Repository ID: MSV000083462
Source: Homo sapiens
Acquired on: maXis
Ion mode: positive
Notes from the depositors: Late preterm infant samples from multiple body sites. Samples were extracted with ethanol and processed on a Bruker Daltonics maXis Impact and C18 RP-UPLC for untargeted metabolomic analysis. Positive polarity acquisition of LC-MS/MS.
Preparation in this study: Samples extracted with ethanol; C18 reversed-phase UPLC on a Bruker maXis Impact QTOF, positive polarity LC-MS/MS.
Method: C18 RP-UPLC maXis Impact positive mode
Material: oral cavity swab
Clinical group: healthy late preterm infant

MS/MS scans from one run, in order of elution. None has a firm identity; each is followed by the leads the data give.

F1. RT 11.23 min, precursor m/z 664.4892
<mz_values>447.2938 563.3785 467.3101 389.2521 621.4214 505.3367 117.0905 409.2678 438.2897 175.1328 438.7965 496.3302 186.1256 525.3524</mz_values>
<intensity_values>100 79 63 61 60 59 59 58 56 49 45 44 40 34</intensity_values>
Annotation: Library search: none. No confident formula.

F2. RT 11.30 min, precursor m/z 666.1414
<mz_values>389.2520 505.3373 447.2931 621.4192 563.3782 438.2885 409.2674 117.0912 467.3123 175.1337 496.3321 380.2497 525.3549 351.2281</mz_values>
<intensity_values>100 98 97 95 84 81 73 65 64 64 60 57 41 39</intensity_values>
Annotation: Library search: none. No confident formula. By mass alone: 117.0912 C6H13O2+.

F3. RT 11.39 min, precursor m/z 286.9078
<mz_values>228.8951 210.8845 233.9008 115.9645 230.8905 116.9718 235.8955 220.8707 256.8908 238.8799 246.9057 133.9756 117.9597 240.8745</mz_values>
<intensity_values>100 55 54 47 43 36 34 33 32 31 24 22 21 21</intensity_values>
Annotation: Likely inorganic or metal-containing ion.

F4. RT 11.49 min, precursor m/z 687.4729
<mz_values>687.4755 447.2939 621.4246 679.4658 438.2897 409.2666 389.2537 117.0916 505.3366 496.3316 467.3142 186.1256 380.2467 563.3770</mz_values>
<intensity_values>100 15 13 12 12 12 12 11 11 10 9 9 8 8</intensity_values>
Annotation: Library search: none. No confident formula. By mass alone: 117.0916 C6H13O2+.

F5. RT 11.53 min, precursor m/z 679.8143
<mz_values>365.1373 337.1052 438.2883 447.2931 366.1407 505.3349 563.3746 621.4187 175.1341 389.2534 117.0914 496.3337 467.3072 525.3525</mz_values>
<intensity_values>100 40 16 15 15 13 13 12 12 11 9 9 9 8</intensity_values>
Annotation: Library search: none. No confident formula. By mass alone: 117.0914 C6H13O2+.

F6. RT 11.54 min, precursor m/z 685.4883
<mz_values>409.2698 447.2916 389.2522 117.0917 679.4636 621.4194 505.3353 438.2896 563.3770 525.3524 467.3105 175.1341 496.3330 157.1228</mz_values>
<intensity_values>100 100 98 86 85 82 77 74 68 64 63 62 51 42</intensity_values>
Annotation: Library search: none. No confident formula. By mass alone: 157.1228 C9H17O2+, 117.0917 C6H13O2+.

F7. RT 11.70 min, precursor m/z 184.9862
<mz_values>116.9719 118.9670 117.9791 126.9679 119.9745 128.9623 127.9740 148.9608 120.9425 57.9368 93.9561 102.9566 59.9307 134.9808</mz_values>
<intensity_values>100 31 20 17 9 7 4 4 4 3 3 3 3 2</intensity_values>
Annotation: Likely inorganic or metal-containing ion.

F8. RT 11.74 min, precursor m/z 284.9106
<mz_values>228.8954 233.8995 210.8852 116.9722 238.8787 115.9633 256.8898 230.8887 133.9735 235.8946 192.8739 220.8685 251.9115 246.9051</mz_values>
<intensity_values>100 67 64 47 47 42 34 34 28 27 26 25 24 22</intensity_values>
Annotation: Likely inorganic or metal-containing ion.

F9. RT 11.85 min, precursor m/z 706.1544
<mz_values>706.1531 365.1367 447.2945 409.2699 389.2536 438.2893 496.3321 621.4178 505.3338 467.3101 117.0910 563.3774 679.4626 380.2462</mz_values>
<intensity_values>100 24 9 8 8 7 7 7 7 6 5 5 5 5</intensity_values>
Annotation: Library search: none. No confident formula. By mass alone: 117.0910 C6H13O2+.

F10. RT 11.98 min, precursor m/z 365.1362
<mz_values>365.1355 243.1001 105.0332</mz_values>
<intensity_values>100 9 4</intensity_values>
<assignment>"C20H22NaO5+ precursor" "" "C7H5O+"</assignment>
Annotation: Composition C20H22NaO5+; not identified further. A better scan would help confirm this.
Structure candidates for C20H22O5 [M+Na]+, most likely first: Di(propylene glycol) dibenzoate, CC(COCC(C)OC(=O)c1ccccc1)OC(=O)c1ccccc1: 0.34; 3-(2-benzoyloxypropoxy)propyl benzoate, CC(COCCCOC(=O)c1ccccc1)OC(=O)c1ccccc1: 0.04; 2-(2-benzoyloxypropoxy)propyl benzoate, CC(COC(=O)c1ccccc1)OCC(C)OC(=O)c1ccccc1: 0.04; none of these: 0.58

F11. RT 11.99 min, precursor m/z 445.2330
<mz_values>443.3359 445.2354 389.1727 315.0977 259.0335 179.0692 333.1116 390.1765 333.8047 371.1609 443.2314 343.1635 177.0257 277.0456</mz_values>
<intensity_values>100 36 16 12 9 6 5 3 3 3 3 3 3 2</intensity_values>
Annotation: Ion formula probably C20H39NaO7P+. Some main peaks are unassigned, so the spectrum may be mixed.

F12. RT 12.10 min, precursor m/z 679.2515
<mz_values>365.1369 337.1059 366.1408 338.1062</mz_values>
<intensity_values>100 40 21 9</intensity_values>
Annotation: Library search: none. Ranked ion formulas (unconfirmed): C40H39O10+ 0.28.

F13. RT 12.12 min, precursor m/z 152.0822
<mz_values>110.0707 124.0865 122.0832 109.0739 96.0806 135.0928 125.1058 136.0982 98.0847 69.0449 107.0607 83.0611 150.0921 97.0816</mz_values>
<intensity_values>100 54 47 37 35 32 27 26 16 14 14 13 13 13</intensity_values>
<assignment>"C5H8N3+" "C6H10N3+" "" "" "C6H10N+" "" "" "" "" "C3H5N2+" "C6H7N2+" "C4H7N2+" "" ""</assignment>
Annotation: C7H10N3O+; most likely C7H9N3O as [M+H]+. No structure assigned.
Structure candidates for C7H11N3O2 [M+H-H2O]+, most likely first: 1-Methyl-L-histidine, Cn1cnc(CC(N)C(=O)O)c1: 0.17; none of these: 0.83

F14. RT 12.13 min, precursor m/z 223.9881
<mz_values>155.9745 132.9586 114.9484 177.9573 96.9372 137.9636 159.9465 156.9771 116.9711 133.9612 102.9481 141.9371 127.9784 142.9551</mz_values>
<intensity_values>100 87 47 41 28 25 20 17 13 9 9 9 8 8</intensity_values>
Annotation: Likely inorganic or metal-containing ion.

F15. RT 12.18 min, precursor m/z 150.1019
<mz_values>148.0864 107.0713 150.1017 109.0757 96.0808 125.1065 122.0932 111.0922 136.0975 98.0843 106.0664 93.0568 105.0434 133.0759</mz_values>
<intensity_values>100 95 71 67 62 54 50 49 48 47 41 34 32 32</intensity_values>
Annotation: Ion formula probably C8H12N3+.

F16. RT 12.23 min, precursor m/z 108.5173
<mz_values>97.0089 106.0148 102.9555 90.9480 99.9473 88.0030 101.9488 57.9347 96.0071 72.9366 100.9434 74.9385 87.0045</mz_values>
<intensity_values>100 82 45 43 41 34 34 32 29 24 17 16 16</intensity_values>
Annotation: Likely inorganic or metal-containing ion. A better scan would help confirm this.

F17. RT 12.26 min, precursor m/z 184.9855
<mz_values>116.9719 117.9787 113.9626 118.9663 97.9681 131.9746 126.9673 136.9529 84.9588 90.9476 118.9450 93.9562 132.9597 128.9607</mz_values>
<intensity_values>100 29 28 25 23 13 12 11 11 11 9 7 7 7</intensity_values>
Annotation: Likely inorganic or metal-containing ion.

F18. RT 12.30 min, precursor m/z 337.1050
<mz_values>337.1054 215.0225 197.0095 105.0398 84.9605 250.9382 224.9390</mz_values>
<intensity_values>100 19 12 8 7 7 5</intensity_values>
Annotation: Ion formula probably C18H18NaO5+. A better scan would help confirm this.

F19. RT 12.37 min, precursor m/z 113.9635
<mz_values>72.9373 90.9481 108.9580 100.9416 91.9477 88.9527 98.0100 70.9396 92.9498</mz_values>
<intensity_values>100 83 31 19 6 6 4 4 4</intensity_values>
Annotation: Likely inorganic or metal-containing ion.
